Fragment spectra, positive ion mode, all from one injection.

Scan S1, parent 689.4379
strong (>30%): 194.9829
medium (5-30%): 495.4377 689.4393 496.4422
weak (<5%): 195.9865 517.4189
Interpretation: Composition C34H67NaO10P+; not identified further. Another ion of the same compound would help confirm this. Eluted at 6.0 min.

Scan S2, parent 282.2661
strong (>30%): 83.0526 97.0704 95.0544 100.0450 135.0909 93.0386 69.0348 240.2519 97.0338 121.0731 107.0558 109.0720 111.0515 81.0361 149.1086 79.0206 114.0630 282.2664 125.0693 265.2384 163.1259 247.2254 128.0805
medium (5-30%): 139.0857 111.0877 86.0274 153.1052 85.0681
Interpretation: Neutral losses: NH3 to 265.2384. No formula scored well. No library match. Eluted at 6.0 min.

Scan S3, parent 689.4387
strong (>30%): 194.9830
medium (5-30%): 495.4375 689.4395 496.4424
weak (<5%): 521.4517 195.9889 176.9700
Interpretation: Best ion formula, uncertain: C34H67NaO10P+. Eluted at 6.0 min.

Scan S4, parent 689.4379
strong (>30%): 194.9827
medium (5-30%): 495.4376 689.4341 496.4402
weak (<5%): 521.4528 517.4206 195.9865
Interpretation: Best ion formula, uncertain: C34H67NaO10P+. Eluted at 6.1 min.
Peak assignments: 689.4341: C34H67NaO10P+ precursor; 521.4528: C31H62NaO4+; 495.4376: C29H60NaO4+

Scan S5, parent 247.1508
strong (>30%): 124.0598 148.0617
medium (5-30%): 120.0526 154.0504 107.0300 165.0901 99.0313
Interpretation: No formula scored well. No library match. Eluted at 6.1 min.

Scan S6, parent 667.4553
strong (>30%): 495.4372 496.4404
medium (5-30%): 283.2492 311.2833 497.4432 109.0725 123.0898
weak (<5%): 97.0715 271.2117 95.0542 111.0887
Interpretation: Best ion formula, uncertain: C34H68O10P+. This scan alone may not settle the call. Eluted at 6.2 min.

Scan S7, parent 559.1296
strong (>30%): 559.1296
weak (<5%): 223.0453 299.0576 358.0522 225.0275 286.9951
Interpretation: Best ion formula, uncertain: C26H25ClN6NaO3S+. This scan alone may not settle the call. Confidence 0.69. Eluted at 6.2 min.
Peak assignments: 559.1296: C26H25ClN6NaO3S+ precursor; 225.0275: C10H6N2NaO3+; 223.0453: C14H9NS+•
Chance of each structure for C26H25ClN6O3S [M+Na]+: N#CCCN(C1CCCC1)S(=O)(=O)c1ccc(Nc2ncc3c(n2)-c2ccc(Cl)cc2NC(=O)C3)cc1 8%; [C-]#[N+]CCN(C1CCCC1)S(=O)(=O)c1ccc(Nc2ncc3c(n2)-c2ccc(Cl)cc2NC(=O)C3)cc1 3%; other 89%

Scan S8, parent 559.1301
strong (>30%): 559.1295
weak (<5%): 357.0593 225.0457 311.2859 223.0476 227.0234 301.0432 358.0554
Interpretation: Best ion formula, uncertain: C26H25ClN6NaO3S+. This scan alone may not settle the call. Confidence 0.69. Eluted at 6.2 min.
Chance of each structure for C26H25ClN6O3S [M+Na]+: N#CCCN(C1CCCC1)S(=O)(=O)c1ccc(Nc2ncc3c(n2)-c2ccc(Cl)cc2NC(=O)C3)cc1 8%; [C-]#[N+]CCN(C1CCCC1)S(=O)(=O)c1ccc(Nc2ncc3c(n2)-c2ccc(Cl)cc2NC(=O)C3)cc1 3%; other 89%

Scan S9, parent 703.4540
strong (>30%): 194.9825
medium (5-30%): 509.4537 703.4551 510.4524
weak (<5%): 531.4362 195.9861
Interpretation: Best ion formula, uncertain: C35H69NaO10P+. Eluted at 6.2 min.
Peak assignments: 703.4551: C35H69NaO10P+ precursor; 509.4537: C30H62NaO4+

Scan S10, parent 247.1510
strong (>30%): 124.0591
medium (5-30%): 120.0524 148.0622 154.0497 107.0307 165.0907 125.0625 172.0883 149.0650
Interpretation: No formula scored well. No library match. Eluted at 6.2 min.

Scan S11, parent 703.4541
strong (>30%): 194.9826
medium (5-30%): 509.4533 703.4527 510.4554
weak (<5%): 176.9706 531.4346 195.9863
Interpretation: Best ion formula, uncertain: C35H69NaO10P+. Eluted at 6.3 min.
Peak assignments: 703.4527: C35H69NaO10P+ precursor; 509.4533: C30H62NaO4+

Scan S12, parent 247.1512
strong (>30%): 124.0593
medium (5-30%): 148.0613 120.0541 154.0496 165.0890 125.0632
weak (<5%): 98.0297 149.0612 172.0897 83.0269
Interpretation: No formula scored well. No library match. Eluted at 6.3 min.

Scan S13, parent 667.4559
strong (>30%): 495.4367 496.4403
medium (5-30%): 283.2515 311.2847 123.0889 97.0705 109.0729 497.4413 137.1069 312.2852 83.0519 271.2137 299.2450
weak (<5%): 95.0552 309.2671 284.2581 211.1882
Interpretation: Best ion formula, uncertain: C34H68O10P+. This scan alone may not settle the call. Eluted at 6.3 min.

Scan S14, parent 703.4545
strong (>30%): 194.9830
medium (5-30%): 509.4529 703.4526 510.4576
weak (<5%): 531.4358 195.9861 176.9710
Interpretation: Best ion formula, uncertain: C35H69NaO10P+. Another ion of the same compound would help confirm this. Eluted at 6.3 min.

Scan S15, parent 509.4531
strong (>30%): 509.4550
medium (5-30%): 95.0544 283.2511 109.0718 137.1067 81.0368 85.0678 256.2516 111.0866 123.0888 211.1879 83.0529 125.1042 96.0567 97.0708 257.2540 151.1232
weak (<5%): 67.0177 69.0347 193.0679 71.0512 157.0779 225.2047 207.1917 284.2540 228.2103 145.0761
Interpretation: Fragments with one fitting formula: 151.1232 C9H15N2+, 145.0761 C9H9N2+, 67.0177 C4H3O+. No formula scored well. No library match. Eluted at 6.5 min.

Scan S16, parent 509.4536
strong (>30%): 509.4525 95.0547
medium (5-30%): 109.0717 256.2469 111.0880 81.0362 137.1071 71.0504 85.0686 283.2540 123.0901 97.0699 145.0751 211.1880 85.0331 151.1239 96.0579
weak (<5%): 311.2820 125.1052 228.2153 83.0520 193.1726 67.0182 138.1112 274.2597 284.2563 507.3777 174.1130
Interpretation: Fragments with one fitting formula: 174.1130 C8H16NO3+, 137.1071 C8H13N2+, 67.0182 C4H3O+. No formula scored well. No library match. Eluted at 6.6 min.

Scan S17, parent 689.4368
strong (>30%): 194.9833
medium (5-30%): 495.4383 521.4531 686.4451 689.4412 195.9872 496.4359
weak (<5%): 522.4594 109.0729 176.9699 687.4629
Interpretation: Best ion formula, uncertain: C34H67NaO10P+. Eluted at 6.6 min.
Peak assignments: 689.4412: C34H67NaO10P+ precursor; 521.4531: C31H62NaO4+; 495.4383: C29H60NaO4+

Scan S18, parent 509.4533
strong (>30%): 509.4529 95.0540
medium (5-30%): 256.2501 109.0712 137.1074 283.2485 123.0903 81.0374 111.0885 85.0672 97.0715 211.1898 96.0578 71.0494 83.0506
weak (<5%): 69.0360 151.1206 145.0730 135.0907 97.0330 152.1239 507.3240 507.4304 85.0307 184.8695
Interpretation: Fragments with one fitting formula: 137.1074 C8H13N2+, 71.0494 C4H7O+. No formula scored well. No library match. Eluted at 6.6 min.

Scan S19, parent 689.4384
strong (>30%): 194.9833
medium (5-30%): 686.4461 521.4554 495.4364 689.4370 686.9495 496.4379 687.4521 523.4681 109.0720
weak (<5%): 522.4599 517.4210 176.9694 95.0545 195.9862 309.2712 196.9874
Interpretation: Best ion formula, uncertain: C34H67NaO10P+. Eluted at 6.6 min.
Peak assignments: 689.4370: C34H67NaO10P+ precursor; 523.4681: C31H64NaO4+; 517.4210: C31H58NaO4+

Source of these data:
Sample origin: Staphylococcus sp.
Mass spectrometer: impact HD
Study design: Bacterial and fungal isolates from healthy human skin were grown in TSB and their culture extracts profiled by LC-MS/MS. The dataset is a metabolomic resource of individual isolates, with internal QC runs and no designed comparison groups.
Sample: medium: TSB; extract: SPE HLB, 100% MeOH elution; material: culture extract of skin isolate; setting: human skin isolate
Title: Human Skin Microbiome Isolates
Tags: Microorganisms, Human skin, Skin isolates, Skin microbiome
